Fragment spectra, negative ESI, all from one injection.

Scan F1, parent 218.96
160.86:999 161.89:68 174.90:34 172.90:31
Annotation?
Best ion formula, uncertain: C8H5Cl2O3-. The call may need more than this one scan. Eluted at 17.8 min. Energy setting: 35.

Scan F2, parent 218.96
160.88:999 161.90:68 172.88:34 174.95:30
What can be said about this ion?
Best ion formula, uncertain: C8H5Cl2O3-. The call may need more than this one scan. Eluted at 18.0 min. Energy setting: 35.

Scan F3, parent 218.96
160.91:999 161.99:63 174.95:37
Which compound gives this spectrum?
Best ion formula, uncertain: C8H5Cl2O3-. The call may need more than this one scan. Eluted at 18.1 min. Energy setting: 35.

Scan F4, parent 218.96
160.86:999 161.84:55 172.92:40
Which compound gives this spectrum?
Best ion formula, uncertain: C8H5Cl2O3-. The call may need more than this one scan. Eluted at 18.2 min. Energy setting: 35.

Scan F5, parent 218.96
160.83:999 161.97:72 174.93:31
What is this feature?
Best ion formula, uncertain: C8H5Cl2O3-. The call may need more than this one scan. Eluted at 18.2 min. Energy setting: 35.

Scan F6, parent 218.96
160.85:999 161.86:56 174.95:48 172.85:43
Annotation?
Best ion formula, uncertain: C8H5Cl2O3-. The call may need more than this one scan. Eluted at 18.3 min. Energy setting: 35.

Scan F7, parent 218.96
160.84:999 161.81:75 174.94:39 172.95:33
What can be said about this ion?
Best ion formula, uncertain: C8H5Cl2O3-. The call may need more than this one scan. Eluted at 18.3 min. Energy setting: 35.

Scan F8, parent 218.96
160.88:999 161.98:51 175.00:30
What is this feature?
Best ion formula, uncertain: C8H5Cl2O3-. The call may need more than this one scan. Eluted at 18.4 min. Energy setting: 35.

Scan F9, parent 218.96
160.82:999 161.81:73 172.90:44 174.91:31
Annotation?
Best ion formula, uncertain: C8H5Cl2O3-. The call may need more than this one scan. Eluted at 18.4 min. Energy setting: 35.

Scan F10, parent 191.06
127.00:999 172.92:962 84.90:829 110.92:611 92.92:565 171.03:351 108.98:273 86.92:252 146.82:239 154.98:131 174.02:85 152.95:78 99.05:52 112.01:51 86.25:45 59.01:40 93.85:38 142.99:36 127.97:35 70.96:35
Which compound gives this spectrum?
Best ion formula, uncertain: C7H11O6-. The call may need more than this one scan. Eluted at 20.4 min. Energy setting: 35.

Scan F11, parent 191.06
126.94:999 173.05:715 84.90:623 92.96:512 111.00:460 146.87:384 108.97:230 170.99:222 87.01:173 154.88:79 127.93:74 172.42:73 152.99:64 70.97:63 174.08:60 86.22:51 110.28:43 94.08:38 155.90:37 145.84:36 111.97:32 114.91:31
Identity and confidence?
Best ion formula, uncertain: C7H11O6-. The call may need more than this one scan. Eluted at 20.7 min. Energy setting: 35.

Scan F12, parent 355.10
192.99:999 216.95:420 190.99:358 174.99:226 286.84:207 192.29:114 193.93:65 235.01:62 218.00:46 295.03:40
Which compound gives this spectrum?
Best ion formula, uncertain: C16H19O9-. The call may need more than this one scan. Eluted at 21.0 min. Energy setting: 35.

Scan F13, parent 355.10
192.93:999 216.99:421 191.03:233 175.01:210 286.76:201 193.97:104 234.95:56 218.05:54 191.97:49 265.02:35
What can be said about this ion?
Best ion formula, uncertain: C16H19O9-. The call may need more than this one scan. Eluted at 21.0 min. Energy setting: 35.

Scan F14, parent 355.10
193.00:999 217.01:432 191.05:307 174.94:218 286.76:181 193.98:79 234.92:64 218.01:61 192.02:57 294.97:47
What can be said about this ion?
Best ion formula, uncertain: C16H19O9-. The call may need more than this one scan. Eluted at 21.1 min. Energy setting: 35.

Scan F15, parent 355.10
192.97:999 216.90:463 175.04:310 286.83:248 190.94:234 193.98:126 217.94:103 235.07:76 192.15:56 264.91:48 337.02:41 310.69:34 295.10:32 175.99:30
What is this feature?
Best ion formula, uncertain: C16H19O9-. The call may need more than this one scan. Eluted at 21.1 min. Energy setting: 35.
